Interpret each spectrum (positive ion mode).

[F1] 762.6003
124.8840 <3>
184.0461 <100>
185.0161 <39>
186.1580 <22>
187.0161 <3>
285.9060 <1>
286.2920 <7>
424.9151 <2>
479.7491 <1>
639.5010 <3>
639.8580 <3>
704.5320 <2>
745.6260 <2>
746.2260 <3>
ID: Best ion formula, uncertain: C42H85NO8P+. Elutes at 37.0 min.

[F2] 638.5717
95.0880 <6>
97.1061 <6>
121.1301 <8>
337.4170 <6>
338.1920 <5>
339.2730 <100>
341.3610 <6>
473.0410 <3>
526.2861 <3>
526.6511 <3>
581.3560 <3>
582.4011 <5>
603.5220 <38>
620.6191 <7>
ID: Best ion formula, uncertain: C39H76NO5+. Some main peaks are unassigned, so the spectrum may be mixed. Elutes at 37.0 min.

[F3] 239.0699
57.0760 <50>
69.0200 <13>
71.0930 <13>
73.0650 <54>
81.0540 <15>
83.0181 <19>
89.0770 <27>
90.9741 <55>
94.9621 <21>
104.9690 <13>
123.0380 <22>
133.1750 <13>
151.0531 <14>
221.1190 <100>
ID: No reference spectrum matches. Formula: undetermined. Elutes at 37.0 min.

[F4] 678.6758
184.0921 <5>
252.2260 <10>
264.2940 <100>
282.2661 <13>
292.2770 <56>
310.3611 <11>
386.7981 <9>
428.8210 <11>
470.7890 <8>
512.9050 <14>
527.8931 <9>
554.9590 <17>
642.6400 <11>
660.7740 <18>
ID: Best ion formula, uncertain: C44H88NO3+. This scan alone may not settle the call. Some main peaks are unassigned, so the spectrum may be mixed. Elutes at 37.0 min.

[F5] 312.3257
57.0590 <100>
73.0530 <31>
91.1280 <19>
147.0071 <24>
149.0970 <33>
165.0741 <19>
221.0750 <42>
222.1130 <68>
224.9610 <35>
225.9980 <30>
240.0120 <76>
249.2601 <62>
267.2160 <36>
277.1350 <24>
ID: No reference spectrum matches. Formula: undetermined. Elutes at 37.0 min.

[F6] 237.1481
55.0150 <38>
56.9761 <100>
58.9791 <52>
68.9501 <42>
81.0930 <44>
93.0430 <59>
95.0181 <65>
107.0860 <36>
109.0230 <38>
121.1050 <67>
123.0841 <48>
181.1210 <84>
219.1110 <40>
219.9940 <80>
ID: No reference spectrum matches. Formula: undetermined. Elutes at 37.0 min.

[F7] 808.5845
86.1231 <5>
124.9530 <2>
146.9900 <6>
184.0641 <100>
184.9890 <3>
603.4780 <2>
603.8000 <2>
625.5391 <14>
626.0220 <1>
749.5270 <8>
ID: Best ion formula, uncertain: C46H83NO8P+. Elutes at 37.0 min.

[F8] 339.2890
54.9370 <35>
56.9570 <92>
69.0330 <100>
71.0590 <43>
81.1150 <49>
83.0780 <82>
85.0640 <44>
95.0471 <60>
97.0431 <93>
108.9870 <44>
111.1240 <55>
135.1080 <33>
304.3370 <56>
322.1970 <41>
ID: Best ion formula, uncertain: C21H39O3+. Possibly formed in the source. Some main peaks are unassigned, so the spectrum may be mixed. Elutes at 37.0 min.

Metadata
Organism or sample type: Homo sapiens
Mass spectrometer: Orbitrap Eclipse
Preparation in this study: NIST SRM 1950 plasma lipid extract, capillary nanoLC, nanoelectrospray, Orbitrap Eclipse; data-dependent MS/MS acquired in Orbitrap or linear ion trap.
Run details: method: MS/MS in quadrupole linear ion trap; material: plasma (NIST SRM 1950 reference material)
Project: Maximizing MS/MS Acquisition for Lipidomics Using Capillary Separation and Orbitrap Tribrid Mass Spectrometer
Tags: lipidomics, nanoLC, tribrid instrument
Repository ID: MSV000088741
